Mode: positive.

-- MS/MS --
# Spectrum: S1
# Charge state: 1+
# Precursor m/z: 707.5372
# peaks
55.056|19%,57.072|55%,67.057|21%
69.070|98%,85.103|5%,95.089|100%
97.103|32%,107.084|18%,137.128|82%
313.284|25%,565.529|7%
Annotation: Best ion formula, uncertain: C37H76N2O8P+. Much of the strong signal is not assigned to this ion. Retention 29.3 min.

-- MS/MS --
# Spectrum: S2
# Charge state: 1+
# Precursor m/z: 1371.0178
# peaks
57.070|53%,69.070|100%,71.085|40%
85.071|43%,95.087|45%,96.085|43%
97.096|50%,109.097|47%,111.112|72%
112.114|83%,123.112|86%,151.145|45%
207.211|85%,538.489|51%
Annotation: Low-mass fragments fit 95.087 C7H11+, 71.085 C5H11+, 69.070 C5H9+, 57.070 C4H9+. Retention 29.4 min.

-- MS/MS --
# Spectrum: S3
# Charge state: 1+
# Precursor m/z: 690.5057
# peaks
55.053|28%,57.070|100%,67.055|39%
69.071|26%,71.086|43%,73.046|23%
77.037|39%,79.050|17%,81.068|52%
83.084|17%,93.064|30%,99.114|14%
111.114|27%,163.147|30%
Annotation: Ion C37H73NO8P+, likely [M+H]+ of C37H72NO8P; structure open. Likely class: Glycerophospholipids. (p = 0.94). Retention 29.5 min.
Annotated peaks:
163.147 = C12H19+
83.084 = C6H11+
77.037 = C6H5+
71.086 = C5H11+
69.071 = C5H9+
67.055 = C5H7+
57.070 = C4H9+
55.053 = C4H7+

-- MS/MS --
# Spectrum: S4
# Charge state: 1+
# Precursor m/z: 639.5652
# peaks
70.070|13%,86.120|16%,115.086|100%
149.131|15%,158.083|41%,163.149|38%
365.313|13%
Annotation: Ion C38H75N2O5+, likely [M+H]+ of C38H74N2O5; structure open. Likely class: Carboxylic acids and derivatives. A better scan would help confirm this. (p = 0.91). Retention 30.1 min.
Annotated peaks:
365.313 = C22H41N2O2+
163.149 = C12H19+
149.131 = C11H17+
115.086 = C5H11N2O+
Structure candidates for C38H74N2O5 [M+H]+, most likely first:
CCCCCCCCCCCCCCCCC(=O)OC(CCCCCCCC)CCCCCCC(=O)NC(CCCN)C(=O)O 12%
5-amino-2-(9-undecanoyloxydocosanoylamino)pentanoic acid, CCCCCCCCCCCCCC(CCCCCCCC(=O)NC(CCCN)C(=O)O)OC(=O)CCCCCCCCCC 4%
5-amino-2-(9-decanoyloxytricosanoylamino)pentanoic acid, CCCCCCCCCCCCCCC(CCCCCCCC(=O)NC(CCCN)C(=O)O)OC(=O)CCCCCCCCC 4%
none of these 80%

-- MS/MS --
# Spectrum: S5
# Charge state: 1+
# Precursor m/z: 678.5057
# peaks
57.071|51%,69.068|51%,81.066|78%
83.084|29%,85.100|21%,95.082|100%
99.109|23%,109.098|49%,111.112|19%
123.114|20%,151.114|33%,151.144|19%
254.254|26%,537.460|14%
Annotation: Best ion formula, uncertain: C36H73NO8P+. Much of the strong signal is not assigned to this ion. Retention 30.1 min.

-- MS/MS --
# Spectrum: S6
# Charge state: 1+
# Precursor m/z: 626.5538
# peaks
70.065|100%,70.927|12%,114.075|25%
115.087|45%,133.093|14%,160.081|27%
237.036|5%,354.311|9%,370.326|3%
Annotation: Low-mass fragments fit 115.087 C5H11N2O+, 70.065 C4H8N+. Commonly read as 70.065 (proline immonium), though other structures fit. Retention 30.7 min.

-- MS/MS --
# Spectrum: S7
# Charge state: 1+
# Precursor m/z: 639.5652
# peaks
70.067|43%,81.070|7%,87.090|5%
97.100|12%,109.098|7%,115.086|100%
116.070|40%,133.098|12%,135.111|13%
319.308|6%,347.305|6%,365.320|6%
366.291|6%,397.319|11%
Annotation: Ion C38H75N2O5+, likely [M+H]+ of C38H74N2O5; structure open. Likely class: Carboxylic acids and derivatives. (p = 0.94). Retention 33.8 min.
Annotated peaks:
365.320 = C22H41N2O2+
347.305 = C22H39N2O+
319.308 = C21H39N2+
135.111 = C5H15N2O2+
133.098 = C5H13N2O2+
116.070 = C5H10NO2+
115.086 = C5H11N2O+
97.100 = C7H13+
87.090 = C4H11N2+
81.070 = C6H9+
Structure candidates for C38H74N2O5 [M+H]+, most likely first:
CCCCCCCCCCCCCCCCC(=O)OC(CCCCCCCCCCCCC)CC(=O)NC(CCCN)C(=O)O (in silico) 8%
CCCCCCCCCCCCCCCCC(=O)OC(CCCCCCCC)CCCCCCC(=O)NC(CCCN)C(=O)O 3%
CC(C)CCCCCCCCCCCCCC(=O)OC(CCCCCCCCCCC(C)C)CC(=O)NC(CCCN)C(=O)O (in silico) 3%
none of these 86%

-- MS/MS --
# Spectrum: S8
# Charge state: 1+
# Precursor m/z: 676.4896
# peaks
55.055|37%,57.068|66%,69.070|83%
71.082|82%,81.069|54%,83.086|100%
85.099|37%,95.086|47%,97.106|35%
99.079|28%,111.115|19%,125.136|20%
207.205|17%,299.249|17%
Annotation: Tentatively the lipid PE 31:1 (C36H70NO8P, [M+H]+). (p = 0.59). Retention 33.8 min.
Annotated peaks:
111.115 = C8H15+
99.079 = C6H11O+
95.086 = C7H11+
83.086 = C6H11+
81.069 = C6H9+
69.070 = C5H9+
57.068 = C4H9+
55.055 = C4H7+

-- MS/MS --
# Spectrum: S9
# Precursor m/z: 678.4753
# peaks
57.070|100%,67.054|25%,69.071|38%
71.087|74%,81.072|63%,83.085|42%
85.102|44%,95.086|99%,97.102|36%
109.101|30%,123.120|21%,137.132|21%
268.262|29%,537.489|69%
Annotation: Low-mass fragments fit 97.102 C7H13+, 85.102 C6H13+, 83.085 C6H11+, 71.087 C5H11+, 69.071 C5H9+, 57.070 C4H9+. Retention 33.8 min.

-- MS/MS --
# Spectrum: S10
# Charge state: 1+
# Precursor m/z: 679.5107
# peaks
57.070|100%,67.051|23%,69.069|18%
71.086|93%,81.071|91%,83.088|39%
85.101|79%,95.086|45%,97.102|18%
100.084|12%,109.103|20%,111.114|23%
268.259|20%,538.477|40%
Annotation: The ion is C36H73NO8P+. Likely class: Glycerophospholipids. What was isolated is the M+1 isotope of that ion. (p = 0.93). Retention 33.8 min.

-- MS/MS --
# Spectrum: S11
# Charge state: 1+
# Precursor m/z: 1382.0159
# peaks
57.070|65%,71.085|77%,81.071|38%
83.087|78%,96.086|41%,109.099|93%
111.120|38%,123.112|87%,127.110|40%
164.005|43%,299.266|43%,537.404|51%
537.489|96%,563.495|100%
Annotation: Low-mass fragments fit 83.087 C6H11+, 81.071 C6H9+, 71.085 C5H11+, 57.070 C4H9+. Retention 33.8 min.

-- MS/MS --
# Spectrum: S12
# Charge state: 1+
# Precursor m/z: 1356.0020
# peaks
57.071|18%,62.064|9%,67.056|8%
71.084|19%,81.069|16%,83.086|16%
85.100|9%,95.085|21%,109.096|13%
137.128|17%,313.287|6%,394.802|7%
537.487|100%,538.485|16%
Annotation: The ion is C72H145N2O16P2+. This ion alone may not settle the call. Much of the strong signal is not assigned to this ion. Retention 33.9 min.

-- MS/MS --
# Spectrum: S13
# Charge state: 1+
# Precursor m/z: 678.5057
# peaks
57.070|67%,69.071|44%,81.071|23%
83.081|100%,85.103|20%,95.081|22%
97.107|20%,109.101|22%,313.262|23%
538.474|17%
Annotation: Best ion formula, uncertain: C36H73NO8P+. Likely class: Glycerophospholipids. (p = 0.75). Retention 34.3 min.
Annotated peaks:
109.101 = C8H13+
85.103 = C6H13+
81.071 = C6H9+
69.071 = C5H9+
57.070 = C4H9+

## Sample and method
Organism or sample type: Streptomyces sp.
Instrument: 6530A Q-TOF LC/MS
Study design: Extracts of environmental Streptomyces and Nocardia actinobacterial isolates from Mexico were profiled by LC-MS/MS for natural products discovery. The design is a survey of isolates without treatment groups.
Latitude and longitude as deposited: 26.59 N, 102.03 W
Study: Mexican Actinobacterial Isolates
